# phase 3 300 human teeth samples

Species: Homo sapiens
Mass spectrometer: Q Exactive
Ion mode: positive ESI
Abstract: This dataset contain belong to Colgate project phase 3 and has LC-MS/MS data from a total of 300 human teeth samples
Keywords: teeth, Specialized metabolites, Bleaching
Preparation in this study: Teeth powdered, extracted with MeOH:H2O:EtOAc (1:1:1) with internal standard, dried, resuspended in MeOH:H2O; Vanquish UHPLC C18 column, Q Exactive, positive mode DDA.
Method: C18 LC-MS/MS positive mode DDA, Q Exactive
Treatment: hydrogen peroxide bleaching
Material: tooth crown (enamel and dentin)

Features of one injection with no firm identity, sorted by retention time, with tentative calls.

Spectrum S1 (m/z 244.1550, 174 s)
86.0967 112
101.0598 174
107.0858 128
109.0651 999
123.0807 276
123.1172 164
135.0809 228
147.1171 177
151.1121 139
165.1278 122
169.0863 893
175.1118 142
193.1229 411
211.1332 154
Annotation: C12H22NO4+; most likely C12H18O4 as [M+NH4]+. No structure assigned.
Peak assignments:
- 169.0863 C9H13O3+ (C3H9NO lost)
- 165.1278 C11H17O+ (CH5NO3 lost)
- 151.1121 C10H15O+ (C2H7NO3 lost)
- 147.1171 C11H15+ (CH7NO4 lost)
- 135.0809 C9H11O+ (C3H11NO3 lost)
- 123.1172 C9H15+ (C3H7NO4 lost)
- 109.0651 C7H9O+ (C5H13NO3 lost)
- 107.0858 C8H11+ (C4H11NO4 lost)
- 101.0598 C5H9O2+ (C7H13NO2 lost)

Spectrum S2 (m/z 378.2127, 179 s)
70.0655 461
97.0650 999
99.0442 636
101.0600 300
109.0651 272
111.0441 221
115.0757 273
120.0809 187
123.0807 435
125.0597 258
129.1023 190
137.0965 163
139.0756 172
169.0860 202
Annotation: Best ion formula, uncertain: C17H32NO8+.
Peak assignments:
- 169.0860 C9H13O3+
- 139.0756 C8H11O2+
- 137.0965 C9H13O+
- 125.0597 C7H9O2+
- 120.0809 C8H10N+
- 115.0757 C6H11O2+
- 111.0441 C6H7O2+
- 109.0651 C7H9O+
- 101.0600 C5H9O2+
- 99.0442 C5H7O2+
- 97.0650 C6H9O+
- 70.0655 C4H8N+

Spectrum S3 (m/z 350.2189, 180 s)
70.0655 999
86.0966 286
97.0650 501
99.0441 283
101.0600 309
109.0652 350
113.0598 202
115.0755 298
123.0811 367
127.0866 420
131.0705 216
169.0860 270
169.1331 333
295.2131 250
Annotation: Best ion formula, uncertain: C16H32NO7+. This scan alone may not settle the call.
Peak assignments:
- 295.2131 C14H31O6+ (C2HNO lost)
- 169.0860 C9H13O3+ (C7H19NO4 lost)
- 131.0705 C6H11O3+
- 115.0755 C6H11O2+
- 113.0598 C6H9O2+
- 109.0652 C7H9O+
- 101.0600 C5H9O2+
- 99.0441 C5H7O2+
- 97.0650 C6H9O+

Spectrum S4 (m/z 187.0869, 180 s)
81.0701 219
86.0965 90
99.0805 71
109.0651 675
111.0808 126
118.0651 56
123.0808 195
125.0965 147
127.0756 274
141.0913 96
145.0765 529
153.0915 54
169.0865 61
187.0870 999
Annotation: Composition C11H11N2O+; not identified further. This scan alone may not settle the call.

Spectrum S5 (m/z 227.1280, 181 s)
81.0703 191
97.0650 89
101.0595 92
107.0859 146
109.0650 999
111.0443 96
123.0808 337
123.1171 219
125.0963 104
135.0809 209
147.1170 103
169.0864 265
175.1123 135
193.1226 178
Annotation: C12H19O4+; most likely C12H18O4 as [M+H]+. No structure assigned.
Peak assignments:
- 169.0864 C9H13O3+ (C3H6O lost)
- 147.1170 C11H15+ (CH4O4 lost)
- 135.0809 C9H11O+ (C3H8O3 lost)
- 125.0963 C8H13O+ (C4H6O3 lost)
- 123.1171 C9H15+ (C3H4O4 lost)
- 111.0443 C6H7O2+ (C6H12O2 lost)
- 109.0650 C7H9O+ (C5H10O3 lost)
- 107.0859 C8H11+ (C4H8O4 lost)
- 101.0595 C5H9O2+ (C7H10O2 lost)
- 97.0650 C6H9O+ (C6H10O3 lost)
- 81.0703 C6H9+ (C6H10O4 lost)

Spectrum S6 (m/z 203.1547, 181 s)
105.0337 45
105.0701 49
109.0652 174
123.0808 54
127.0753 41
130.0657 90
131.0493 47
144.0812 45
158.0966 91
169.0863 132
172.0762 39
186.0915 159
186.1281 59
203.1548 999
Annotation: Best ion formula, uncertain: C13H19N2+. This scan alone may not settle the call.

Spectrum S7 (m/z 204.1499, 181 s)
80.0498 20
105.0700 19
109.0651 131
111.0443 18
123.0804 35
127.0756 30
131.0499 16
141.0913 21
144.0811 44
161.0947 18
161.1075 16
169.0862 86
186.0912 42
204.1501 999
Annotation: Fragments with one fitting formula: 161.1075 C10H13N2+, 144.0811 C10H10N+, 105.0700 C8H9+, 80.0498 C5H6N+.

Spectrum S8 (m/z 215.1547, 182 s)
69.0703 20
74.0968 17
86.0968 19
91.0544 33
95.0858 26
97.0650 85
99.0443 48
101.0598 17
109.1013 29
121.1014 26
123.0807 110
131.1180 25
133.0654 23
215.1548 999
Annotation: Best ion formula, uncertain: C14H19N2+. This scan alone may not settle the call.
